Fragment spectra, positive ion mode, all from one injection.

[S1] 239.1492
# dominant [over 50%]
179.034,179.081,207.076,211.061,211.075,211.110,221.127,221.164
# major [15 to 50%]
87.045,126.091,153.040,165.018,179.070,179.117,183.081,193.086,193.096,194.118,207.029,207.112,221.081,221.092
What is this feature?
Fragments with one fitting formula: 126.091 C7H12NO+. Eluted at 191 s.

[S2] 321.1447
# dominant [over 50%]
291.098 [C14H15N2O5+],305.113 [C15H17N2O5+]
# major [15 to 50%]
233.128 [C13H17N2O2+],245.093 [C13H13N2O3+],263.103 [C13H15N2O4+],273.087 [C14H13N2O4+],277.118 [C14H17N2O4+],279.134 [C14H19N2O4+],291.134 [C15H19N2O4+],292.082,300.062,303.334,305.148,309.108
# minor [4 to 15%]
104.968,145.050 [C6H9O4+],235.108 [C12H15N2O3+],246.076 [C13H12NO4+],263.139 [C14H19N2O3+],274.071,295.129 [C14H19N2O5+],306.098
Annotation?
Ion formula probably C16H21N2O5+. This scan alone may not settle the call. Estimated probability 0.85. Eluted at 193 s.

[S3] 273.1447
# dominant [over 50%]
130.087 [C6H12NO2+],255.077
# major [15 to 50%]
70.066 [C4H8N+],221.166,256.118 [C12H18NO5+],273.146 [C12H21N2O5+ (precursor)]
# minor [4 to 15%]
51.061,119.153,130.893,144.066 [C6H10NO3+],146.179,177.186,227.107,255.114,256.061
What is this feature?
Ion formula probably C12H21N2O5+. Estimated probability 0.68. Eluted at 194 s.

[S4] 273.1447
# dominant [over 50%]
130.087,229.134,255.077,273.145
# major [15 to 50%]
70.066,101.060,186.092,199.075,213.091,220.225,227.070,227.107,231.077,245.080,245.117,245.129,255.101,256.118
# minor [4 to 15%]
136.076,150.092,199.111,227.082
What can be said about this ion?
Ion formula probably C12H21N2O5+. This spectrum alone may not be enough to confirm it. Eluted at 200 s.

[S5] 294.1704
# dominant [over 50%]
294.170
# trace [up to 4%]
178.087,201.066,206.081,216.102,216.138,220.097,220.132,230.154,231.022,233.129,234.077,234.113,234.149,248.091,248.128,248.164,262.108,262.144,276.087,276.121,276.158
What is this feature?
Ion formula probably C16H24NO4+. Eluted at 201 s.

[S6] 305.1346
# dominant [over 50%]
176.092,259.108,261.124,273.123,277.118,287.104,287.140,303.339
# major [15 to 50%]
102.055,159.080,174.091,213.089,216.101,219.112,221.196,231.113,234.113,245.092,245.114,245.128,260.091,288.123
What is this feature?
Precursor loses C2H4O2 to 245.114, C5H7NO3 to 176.092, C8H13NO5 to 102.055. Fragments with one fitting formula: 102.055 C4H8NO2+. Eluted at 201 s.

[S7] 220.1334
# dominant [over 50%]
220.133 [C13H18NO2+ (precursor)]
# trace [up to 4%]
146.097 [C10H12N+],149.108,160.076 [C10H10NO+],160.112 [C11H14N+],174.092 [C11H12NO+],174.128 [C12H16N+],176.108 [C11H14NO+],178.087 [C10H12NO2+],188.071,188.107 [C12H14NO+],192.066,192.102 [C11H14NO2+],192.139 [C12H18NO+],196.904,196.932,202.086,202.123 [C13H16NO+],214.915
Which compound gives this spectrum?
Composition C13H18NO2+; not identified further. Estimated probability 0.95. Eluted at 202 s.

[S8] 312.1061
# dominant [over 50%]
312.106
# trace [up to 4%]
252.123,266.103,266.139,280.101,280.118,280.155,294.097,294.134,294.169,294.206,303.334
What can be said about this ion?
Composition C12H19NNaO7+; not identified further. This ion alone may not settle the call. Eluted at 210 s.

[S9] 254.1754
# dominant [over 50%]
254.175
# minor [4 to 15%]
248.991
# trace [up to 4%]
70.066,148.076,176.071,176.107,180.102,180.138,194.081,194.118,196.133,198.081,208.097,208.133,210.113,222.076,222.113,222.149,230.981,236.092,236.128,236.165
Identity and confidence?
Ion formula probably C14H24NO3+. This spectrum alone may not be enough to confirm it. Eluted at 214 s.

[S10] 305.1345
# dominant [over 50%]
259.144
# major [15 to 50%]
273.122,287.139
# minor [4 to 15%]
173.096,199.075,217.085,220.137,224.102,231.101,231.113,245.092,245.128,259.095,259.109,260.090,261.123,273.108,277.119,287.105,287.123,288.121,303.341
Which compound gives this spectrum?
Unassigned. Eluted at 214 s.

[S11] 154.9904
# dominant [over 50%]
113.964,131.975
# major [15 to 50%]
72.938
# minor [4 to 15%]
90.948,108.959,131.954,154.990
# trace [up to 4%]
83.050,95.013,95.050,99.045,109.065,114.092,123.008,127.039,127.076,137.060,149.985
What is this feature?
Likely inorganic or metal-containing ion. Estimated probability 0.80. Eluted at 215 s.

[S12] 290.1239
# dominant [over 50%]
138.055 [C7H8NO2+]
# major [15 to 50%]
126.055 [C6H8NO2+],144.066 [C6H10NO3+],168.066 [C8H10NO3+],216.101,230.118,234.189,246.149,272.128
# minor [4 to 15%]
88.012,98.061 [C5H8NO+],119.980,186.076 [C8H12NO4+],212.108,230.081,244.134,258.149
What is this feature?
Ion formula probably C12H20NO7+. Estimated probability 0.68. Eluted at 215 s.
Structure candidates for C12H19NO7 [M+H]+, most likely first: C=C(C)C(=O)OCC1OC(O)C(NC(C)=O)C(O)C1O 0.14 | C=C(C)C(=O)OC1OC(CO)C(O)C(O)C1NC(C)=O 0.06 | none of these 0.80

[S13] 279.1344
# dominant [over 50%]
279.133 [C14H19N2O4+ (precursor)]
# minor [4 to 15%]
247.108 [C13H15N2O3+],261.123 [C14H17N2O3+]
# trace [up to 4%]
101.060 [C5H9O2+],162.091 [C10H12NO+],179.082 [C9H11N2O2+],201.102 [C12H13N2O+],203.117 [C12H15N2O+],218.117 [C13H16NO2+],219.056,219.076,219.112 [C12H15N2O2+],229.097 [C13H13N2O2+],233.092 [C12H13N2O3+],233.128,234.112,235.143,247.071,251.104 [C12H15N2O4+],251.139 [C13H19N2O3+],261.087,262.107 [C14H16NO4+]
Annotation?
Ion formula probably C14H19N2O4+. Estimated probability 0.90. Eluted at 216 s.

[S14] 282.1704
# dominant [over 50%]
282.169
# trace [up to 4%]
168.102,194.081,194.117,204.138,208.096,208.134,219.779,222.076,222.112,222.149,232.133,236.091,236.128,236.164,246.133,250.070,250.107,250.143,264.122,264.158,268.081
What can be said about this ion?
Likely formula C15H23NO4 ([M+H]+, ion C15H24NO4+). Eluted at 217 s.

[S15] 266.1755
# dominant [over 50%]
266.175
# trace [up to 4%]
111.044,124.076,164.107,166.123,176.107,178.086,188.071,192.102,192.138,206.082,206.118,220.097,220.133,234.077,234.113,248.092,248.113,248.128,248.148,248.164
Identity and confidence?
Composition C15H24NO3+; not identified further. This scan alone may not settle the call. Eluted at 219 s.

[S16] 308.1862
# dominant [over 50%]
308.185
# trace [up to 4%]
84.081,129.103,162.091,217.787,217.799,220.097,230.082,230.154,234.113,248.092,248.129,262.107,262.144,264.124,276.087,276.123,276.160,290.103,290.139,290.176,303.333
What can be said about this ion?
Ion formula probably C17H26NO4+. Eluted at 219 s.

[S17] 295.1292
# dominant [over 50%]
295.129 [C14H19N2O5+ (precursor)]
# major [15 to 50%]
262.968
# minor [4 to 15%]
220.957,235.107 [C12H15N2O3+],263.103 [C13H15N2O4+],263.138,277.119 [C14H17N2O4+]
# trace [up to 4%]
193.097 [C10H13N2O2+],195.077 [C9H11N2O3+],217.097 [C12H13N2O2+],220.906,221.093 [C11H13N2O3+],231.113 [C13H15N2O2+],233.092 [C12H13N2O3+],245.092 [C13H13N2O3+],245.129,249.123,250.107 [C13H16NO4+],259.107,277.082,277.155,281.077
Annotation?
Likely formula C14H18N2O5 ([M+H]+, ion C14H19N2O5+). Estimated probability 0.84. Eluted at 220 s.
Structure candidates for C14H18N2O5 [M+H]+, most likely first: Aspartame, COC(=O)C(Cc1ccccc1)NC(=O)C(N)CC(=O)O 0.16 | Chicamycin A, COc1cc2c(cc1O)NC(OC)C1CC(O)CN1C2=O 0.06 | COc1cc2c(cc1O)NC(O)C1CCC(OC)N1C2=O 0.04 | none of these 0.74

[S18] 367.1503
# dominant [over 50%]
367.151 [C17H23N2O7+ (precursor)]
# minor [4 to 15%]
293.114 [C14H17N2O5+],307.130 [C15H19N2O5+],317.114 [C16H17N2O5+],321.110 [C15H17N2O6+],335.123,349.104,349.140 [C17H21N2O6+],349.177
# trace [up to 4%]
133.065 [C9H9O+],149.060 [C9H9O2+],250.798,261.123 [C14H17N2O3+],275.103 [C14H15N2O4+],289.119 [C15H17N2O4+],303.136,303.345,305.151 [C16H21N2O4+],307.094 [C14H15N2O6+],321.146 [C16H21N2O5+],335.160,347.427
Which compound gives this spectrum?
Ion formula probably C17H23N2O7+. Estimated probability 0.73. Eluted at 220 s.

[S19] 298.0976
# dominant [over 50%]
136.062 [C5H6N5+]
# major [15 to 50%]
238.143,239.139,266.102,280.118,280.154,280.190
# minor [4 to 15%]
61.011 [C2H5S+],164.107,192.065,206.081,206.117,220.030 [C8H6N5OS+],220.133,224.164,234.112,238.107 [C10H14N4O3+•],248.091 [C11H12N4O3+•],252.122,256.165,262.107,280.081
What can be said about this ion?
Tentatively 5'-methylthioadenosine, CSCC1OC(n2cnc3c(N)ncnc32)C(O)C1O or a related isomer (C11H15N5O3S, [M+H]+). Estimated probability 0.52. Eluted at 221 s.
Structure candidates for C11H15N5O3S [M+H]+, most likely first: 5'-methylthioadenosine, CSCC1OC(n2cnc3c(N)ncnc32)C(O)C1O 0.24 | none of these 0.76

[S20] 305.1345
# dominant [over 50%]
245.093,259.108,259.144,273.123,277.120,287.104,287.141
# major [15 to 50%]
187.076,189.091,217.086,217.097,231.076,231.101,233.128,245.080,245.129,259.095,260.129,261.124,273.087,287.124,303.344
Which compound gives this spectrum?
Precursor loses H2O to 287.124. Eluted at 221 s.

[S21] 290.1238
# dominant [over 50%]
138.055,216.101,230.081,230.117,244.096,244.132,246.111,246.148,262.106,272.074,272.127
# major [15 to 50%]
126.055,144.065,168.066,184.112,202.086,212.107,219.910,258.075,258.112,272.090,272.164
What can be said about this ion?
Precursor loses C6H10O4 to 144.065. Fragments with one fitting formula: 168.066 C8H10NO3+, 144.065 C6H10NO3+, 138.055 C7H8NO2+, 126.055 C6H8NO2+. Eluted at 222 s.

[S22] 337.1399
# dominant [over 50%]
337.140 [C16H21N2O6+ (precursor)]
# minor [4 to 15%]
277.119 [C14H17N2O4+],291.134 [C15H19N2O4+],305.112,319.130 [C16H19N2O5+]
# trace [up to 4%]
122.072,235.108 [C12H15N2O3+],249.124 [C13H17N2O3+],259.108 [C14H15N2O3+],263.103 [C13H15N2O4+],275.140 [C15H19N2O3+],277.082 [C13H13N2O5+],287.104 [C15H15N2O4+],291.101,292.118 [C15H18NO5+],293.150 [C15H21N2O4+],301.118 [C16H17N2O4+],303.336,305.150,319.093,319.164,320.149
Identity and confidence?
Ion formula probably C16H21N2O6+. Estimated probability 0.81. Eluted at 223 s.

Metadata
Listed for the study as a whole: Synechococcus, environmental samples
Instrument: Orbitrap QExactive HF
Preparation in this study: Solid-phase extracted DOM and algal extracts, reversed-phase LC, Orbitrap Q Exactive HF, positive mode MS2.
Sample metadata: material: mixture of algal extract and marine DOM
Project: DOM Interlab-LCMS 2021 - lab15
Tags: DOM, Interlab Study
Accession: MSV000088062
